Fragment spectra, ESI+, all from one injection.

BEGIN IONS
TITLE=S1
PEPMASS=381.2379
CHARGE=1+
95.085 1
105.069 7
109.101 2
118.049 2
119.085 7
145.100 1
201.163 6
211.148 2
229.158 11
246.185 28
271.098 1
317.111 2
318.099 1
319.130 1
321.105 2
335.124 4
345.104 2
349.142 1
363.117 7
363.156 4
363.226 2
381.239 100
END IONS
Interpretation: Candidate ion formulas, none certain: C20H33N2O5+ 0.90. The first would be C20H32N2O5 as [M+H]+. If C20H33N2O5+: peaks explained: 363.226 C20H31N2O4+, 246.185 C16H24NO+, 229.158 C16H21O+, 201.163 C15H21+, 145.100 C11H13+, 119.085 C9H11+, 118.049 C4H8NO3+, 109.101 C8H13+, 105.069 C8H9+, 95.085 C7H11+. It comes off at 0.7 min.

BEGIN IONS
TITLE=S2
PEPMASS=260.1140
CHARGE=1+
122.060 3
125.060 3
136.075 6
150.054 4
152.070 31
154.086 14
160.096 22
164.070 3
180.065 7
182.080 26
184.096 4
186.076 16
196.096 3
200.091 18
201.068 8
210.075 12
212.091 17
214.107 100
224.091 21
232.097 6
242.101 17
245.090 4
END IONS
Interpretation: Precursor loses 2 H2O to 224.091. Fragments with one fitting formula: 160.096 C7H14NO3+, 154.086 C8H12NO2+, 152.070 C8H10NO2+, 136.075 C8H10NO+. It comes off at 1.2 min.

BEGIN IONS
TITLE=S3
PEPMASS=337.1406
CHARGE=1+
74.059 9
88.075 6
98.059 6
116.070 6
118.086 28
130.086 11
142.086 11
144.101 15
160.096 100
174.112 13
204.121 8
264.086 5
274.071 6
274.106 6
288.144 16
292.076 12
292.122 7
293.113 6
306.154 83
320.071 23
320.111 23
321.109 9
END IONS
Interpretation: Fragments with one fitting formula: 174.112 C8H16NO3+, 160.096 C7H14NO3+, 144.101 C7H14NO2+, 142.086 C7H12NO2+, 130.086 C6H12NO2+, 118.086 C5H12NO2+, 116.070 C5H10NO2+, 98.059 C5H8NO+, 88.075 C4H10NO+, 74.059 C3H8NO+. It comes off at 1.2 min.

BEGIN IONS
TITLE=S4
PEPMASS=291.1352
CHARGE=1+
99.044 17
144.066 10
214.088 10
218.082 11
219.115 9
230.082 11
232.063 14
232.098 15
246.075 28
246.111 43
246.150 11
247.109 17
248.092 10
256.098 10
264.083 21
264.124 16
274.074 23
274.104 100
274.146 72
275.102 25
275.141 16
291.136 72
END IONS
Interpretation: Precursor loses HCN to 264.124, H2O + NH3 to 256.098. It comes off at 2.1 min.

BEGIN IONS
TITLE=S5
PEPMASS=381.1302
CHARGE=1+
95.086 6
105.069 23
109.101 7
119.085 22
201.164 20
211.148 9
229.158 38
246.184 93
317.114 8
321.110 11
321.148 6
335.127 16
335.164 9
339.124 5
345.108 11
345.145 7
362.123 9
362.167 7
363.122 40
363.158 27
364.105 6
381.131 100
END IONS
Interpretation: Tentative composition C20H22NaO6+. It comes off at 2.2 min.

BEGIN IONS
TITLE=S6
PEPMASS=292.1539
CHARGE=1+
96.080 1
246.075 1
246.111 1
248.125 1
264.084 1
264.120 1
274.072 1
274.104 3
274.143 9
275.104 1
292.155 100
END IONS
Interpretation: Precursor loses H2O to 274.143, C2H6O to 246.111. Fragments with one fitting formula: 96.080 C6H10N+. It comes off at 2.3 min.

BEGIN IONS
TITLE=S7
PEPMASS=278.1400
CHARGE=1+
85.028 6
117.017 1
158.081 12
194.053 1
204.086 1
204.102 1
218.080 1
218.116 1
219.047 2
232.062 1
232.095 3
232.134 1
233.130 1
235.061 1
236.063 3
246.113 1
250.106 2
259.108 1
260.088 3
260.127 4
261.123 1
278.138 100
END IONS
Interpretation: Fragments with one fitting formula: 158.081 C7H12NO3+, 85.028 C4H5O2+. It comes off at 2.4 min.

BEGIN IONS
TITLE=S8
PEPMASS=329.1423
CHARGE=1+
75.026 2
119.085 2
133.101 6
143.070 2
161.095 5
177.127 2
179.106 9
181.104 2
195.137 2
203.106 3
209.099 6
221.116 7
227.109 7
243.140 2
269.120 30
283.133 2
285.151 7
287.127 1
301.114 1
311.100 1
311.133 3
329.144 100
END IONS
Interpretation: Candidate ion formulas, none certain: C16H25O5S+ 0.57. If C16H25O5S+: fragments: 285.151 C15H25O3S+, 269.120 C14H21O3S+, 243.140 C13H23O2S+, 227.109 C12H19O2S+, 221.116 C13H17O3+, 209.099 C12H17OS+, 203.106 C13H15O2+, 195.137 C12H19O2+, 181.104 C11H17S+, 179.106 C11H15O2+, 177.127 C12H17O+, 161.095 C11H13O+, 143.070 C7H11O3+, 133.101 C10H13+, 119.085 C9H11+, 75.026 C3H7S+. Precursor loses CO2 to 285.151, C2H4O2 to 269.120. It comes off at 2.5 min.

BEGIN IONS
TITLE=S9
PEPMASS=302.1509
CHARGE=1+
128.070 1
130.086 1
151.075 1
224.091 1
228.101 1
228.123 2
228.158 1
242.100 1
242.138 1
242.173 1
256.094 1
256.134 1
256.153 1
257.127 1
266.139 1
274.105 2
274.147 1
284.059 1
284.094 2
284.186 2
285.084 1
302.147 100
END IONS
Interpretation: Fragments with one fitting formula: 151.075 C9H11O2+, 130.086 C6H12NO2+, 128.070 C6H10NO2+. It comes off at 2.9 min.

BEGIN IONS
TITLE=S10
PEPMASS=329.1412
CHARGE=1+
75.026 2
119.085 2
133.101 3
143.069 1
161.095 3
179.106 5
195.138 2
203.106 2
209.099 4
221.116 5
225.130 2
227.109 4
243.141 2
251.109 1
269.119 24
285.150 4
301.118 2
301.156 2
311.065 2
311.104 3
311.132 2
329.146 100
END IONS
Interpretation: Candidate ion formulas, none certain: C16H25O5S+ 0.86. The first would be C16H24O5S as [M+H]+. If C16H25O5S+: peaks explained: 285.150 C15H25O3S+, 269.119 C14H21O3S+, 251.109 C14H19O2S+, 227.109 C12H19O2S+, 225.130 C13H21OS+, 221.116 C13H17O3+, 209.099 C12H17OS+, 203.106 C13H15O2+, 195.138 C12H19O2+, 179.106 C11H15O2+, 161.095 C11H13O+, 143.069 C7H11O3+, 133.101 C10H13+, 119.085 C9H11+, 75.026 C3H7S+. Precursor loses CO2 to 285.150, C2H4O2 to 269.119. It comes off at 2.9 min.

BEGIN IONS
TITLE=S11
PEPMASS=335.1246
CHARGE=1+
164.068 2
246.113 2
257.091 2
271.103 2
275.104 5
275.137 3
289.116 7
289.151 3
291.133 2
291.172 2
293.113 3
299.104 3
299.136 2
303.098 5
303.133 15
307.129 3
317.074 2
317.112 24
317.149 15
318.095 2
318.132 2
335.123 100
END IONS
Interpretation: Tentative composition C19H20NaO4+. May be an in-source fragment. It comes off at 3.1 min.

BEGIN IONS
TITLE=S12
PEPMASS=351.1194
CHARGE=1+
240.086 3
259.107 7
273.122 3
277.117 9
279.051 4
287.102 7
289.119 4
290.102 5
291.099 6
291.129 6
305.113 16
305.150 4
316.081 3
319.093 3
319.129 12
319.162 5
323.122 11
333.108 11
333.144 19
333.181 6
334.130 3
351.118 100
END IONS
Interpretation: Likely metal adduct ion. It comes off at 3.4 min.

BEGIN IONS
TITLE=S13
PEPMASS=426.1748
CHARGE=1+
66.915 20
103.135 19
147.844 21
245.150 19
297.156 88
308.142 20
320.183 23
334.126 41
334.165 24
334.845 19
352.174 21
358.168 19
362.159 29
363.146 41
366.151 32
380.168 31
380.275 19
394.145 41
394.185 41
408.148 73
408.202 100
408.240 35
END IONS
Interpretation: Precursor loses CH2O2 to 380.168, C2H4O2 to 366.151, CH2O2 + H2O to 362.159, C2H2O3 to 352.174. It comes off at 4.3 min.

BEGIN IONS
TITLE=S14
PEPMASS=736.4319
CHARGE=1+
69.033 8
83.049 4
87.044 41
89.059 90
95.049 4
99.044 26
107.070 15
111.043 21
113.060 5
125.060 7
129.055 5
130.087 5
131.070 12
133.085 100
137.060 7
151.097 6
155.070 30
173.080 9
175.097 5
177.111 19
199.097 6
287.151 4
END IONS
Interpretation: C32H66NO17+; most likely C32H62O17 as [M+NH4]+. No structure assigned. It comes off at 4.5 min.
Structure candidates for C32H62O17 [M+NH4]+, most likely first: OCCOCCOCCOCCOCCOCCOCCOC1COC2C(OCCOCCOCCOCCOCCOCCO)COC12 (in silico): 0.12 | not listed: 0.88
Peaks: 69.033: C4H5O+ | 83.049: C5H7O+ | 87.044: C4H7O2+ | 89.059: C4H9O2+ | 95.049: C6H7O+ | 99.044: C5H7O2+ | 107.070: C4H11O3+ | 111.043: C6H7O2+ | 113.060: C6H9O2+ | 125.060: C7H9O2+ | 129.055: C6H9O3+ | 131.070: C6H11O3+ | 133.085: C6H13O3+ | 137.060: C8H9O2+ | 151.097: C6H15O4+ | 155.070: C8H11O3+ | 173.080: C8H13O4+ | 177.111: C8H17O4+

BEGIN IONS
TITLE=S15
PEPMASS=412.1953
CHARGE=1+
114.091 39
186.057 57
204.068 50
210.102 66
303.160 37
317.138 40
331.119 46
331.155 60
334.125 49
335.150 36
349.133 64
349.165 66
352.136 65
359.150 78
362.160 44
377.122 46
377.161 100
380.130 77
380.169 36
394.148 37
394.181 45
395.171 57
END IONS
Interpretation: Precursor loses CH4O to 380.169. Fragments with one fitting formula: 114.091 C6H12NO+. It comes off at 4.9 min.

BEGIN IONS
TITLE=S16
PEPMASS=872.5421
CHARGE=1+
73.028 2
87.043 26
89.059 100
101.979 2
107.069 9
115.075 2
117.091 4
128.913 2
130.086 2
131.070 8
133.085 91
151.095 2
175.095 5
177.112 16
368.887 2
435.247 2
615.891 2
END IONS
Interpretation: [M+NH4]+ of C38H78O20, probably OCCOCCOCCOCCOCCOCCOCCOCCOCCOCCOCCOCCOCCOCCOCCOCCOCCOCCOCCO. It comes off at 4.9 min.
Structure candidates for C38H78O20 [M+NH4]+, most likely first: OCCOCCOCCOCCOCCOCCOCCOCCOCCOCCOCCOCCOCCOCCOCCOCCOCCOCCOCCO: 0.73 | not listed: 0.27
Peaks: 87.043: C4H7O2+ | 89.059: C4H9O2+ from *CCOCCO | 107.069: C4H11O3+ from *OCCOCCO | 117.091: C6H13O2+ | 131.070: C6H11O3+ | 133.085: C6H13O3+ from *CCOCCOCCO | 175.095: C8H15O4+ | 177.112: C8H17O4+ from *CCOCCOCCOCCO

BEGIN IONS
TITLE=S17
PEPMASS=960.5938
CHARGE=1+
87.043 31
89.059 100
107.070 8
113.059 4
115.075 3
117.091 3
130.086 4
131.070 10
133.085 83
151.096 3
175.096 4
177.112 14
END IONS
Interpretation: [M+NH4]+ of C42H86O22, probably OCCOCCOCCOCCOCCOCCOCCOCCOCCOCCOCCOCCOCCOCCOCCOCCOCCOCCOCCOCCOCCO. Class: Organooxygen compounds. It comes off at 5.1 min.
Structure candidates for C42H86O22 [M+NH4]+, most likely first: OCCOCCOCCOCCOCCOCCOCCOCCOCCOCCOCCOCCOCCOCCOCCOCCOCCOCCOCCOCCOCCO: 0.76 | not listed: 0.24
Peaks: 87.043: C4H7O2+ | 89.059: C4H9O2+ from *CCOCCO | 107.070: C4H11O3+ from *OCCOCCO | 131.070: C6H11O3+ | 133.085: C6H13O3+ from *CCOCCOCCO | 177.112: C8H17O4+ from *CCOCCOCCOCCO

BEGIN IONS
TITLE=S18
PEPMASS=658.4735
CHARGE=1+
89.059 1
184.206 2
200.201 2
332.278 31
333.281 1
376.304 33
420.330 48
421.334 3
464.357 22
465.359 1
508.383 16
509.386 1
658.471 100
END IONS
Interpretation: Tentative composition C32H68NO12+. It comes off at 6.1 min.
Structure candidates for C32H67NO12 [M+H]+, most likely first: CCCCCCCCN(CCOCCOCCOCCOCCOCCO)CCOCCOCCOCCOCCOCCO (in silico): 0.16 | not listed: 0.84
Peaks: 332.278: C18H38NO4+ | 376.304: C20H42NO5+ | 420.330: C22H46NO6+ | 464.357: C24H50NO7+ | 508.383: C26H54NO8+ | 658.471: C32H68NO12+ (precursor)

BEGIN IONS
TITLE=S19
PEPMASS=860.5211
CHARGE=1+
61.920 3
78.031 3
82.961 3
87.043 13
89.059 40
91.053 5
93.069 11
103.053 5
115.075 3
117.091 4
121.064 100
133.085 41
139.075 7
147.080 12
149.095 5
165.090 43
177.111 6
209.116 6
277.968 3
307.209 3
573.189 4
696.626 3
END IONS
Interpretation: Fragments with one fitting formula: 133.085 C6H13O3+, 121.064 C8H9O+, 93.069 C7H9+, 89.059 C4H9O2+, 87.043 C4H7O2+. Commonly read as 133.085 (polyethylene glycol unit), 89.059 (polyethylene glycol unit), though other structures fit. It comes off at 6.9 min.

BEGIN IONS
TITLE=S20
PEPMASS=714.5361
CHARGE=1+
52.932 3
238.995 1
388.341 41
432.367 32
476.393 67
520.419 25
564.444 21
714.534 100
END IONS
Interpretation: Tentative composition C36H76NO12+. It comes off at 8.0 min.
Structure candidates for C36H75NO12 [M+H]+, most likely first: CCCCCCCCCCCCN(CCOCCOCCOCCOCCOCCO)CCOCCOCCOCCOCCOCCO (in silico): 0.16 | not listed: 0.84
Peaks: 388.341: C22H46NO4+ | 432.367: C24H50NO5+ | 476.393: C26H54NO6+ | 520.419: C28H58NO7+ | 564.444: C30H62NO8+ | 714.534: C36H76NO12+ (precursor)

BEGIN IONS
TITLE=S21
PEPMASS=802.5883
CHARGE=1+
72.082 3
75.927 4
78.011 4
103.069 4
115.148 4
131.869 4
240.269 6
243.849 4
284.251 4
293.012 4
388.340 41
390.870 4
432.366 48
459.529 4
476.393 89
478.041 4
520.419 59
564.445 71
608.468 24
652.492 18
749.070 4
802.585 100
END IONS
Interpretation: Tentative composition C40H84NO14+. It comes off at 8.0 min.
Structure candidates for C40H83NO14 [M+H]+, most likely first: CCCCCCCCCCCCN(CCOCCOCCOCCOCCOCCO)CCOCCOCCOCCOCCOCCOCCOCCO: 0.30 | CCCCCCCCCCCCN(CCOCCOCCOCCOCCOCCOCCO)CCOCCOCCOCCOCCOCCOCCO: 0.19 | not listed: 0.51
Peaks: 115.148: C8H19+ | 388.340: C22H46NO4+ | 432.366: C24H50NO5+ | 476.393: C26H54NO6+ | 520.419: C28H58NO7+ | 564.445: C30H62NO8+ | 802.585: C40H84NO14+ (precursor)

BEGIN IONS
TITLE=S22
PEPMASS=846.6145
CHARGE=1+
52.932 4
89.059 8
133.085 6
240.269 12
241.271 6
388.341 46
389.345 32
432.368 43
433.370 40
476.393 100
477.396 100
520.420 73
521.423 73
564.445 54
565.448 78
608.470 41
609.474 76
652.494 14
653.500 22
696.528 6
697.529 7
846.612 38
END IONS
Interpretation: Fragments with one fitting formula: 133.085 C6H13O3+, 89.059 C4H9O2+. It comes off at 8.1 min.

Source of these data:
Source given for the study: environmental samples
Acquired on: LTQ Orbitrap Elite
Preparation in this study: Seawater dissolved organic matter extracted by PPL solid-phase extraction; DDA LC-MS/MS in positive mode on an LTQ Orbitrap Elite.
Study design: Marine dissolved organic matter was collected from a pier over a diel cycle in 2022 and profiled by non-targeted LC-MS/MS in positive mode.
Extract: PPL solid-phase extraction
Setting: coastal pier, diel sampling
Method: positive mode DDA LC-MS/MS, LTQ Orbitrap Elite
Material: seawater dissolved organic matter
Dataset: Scripps Diel Pier Study 2022 DOM Positive Mode
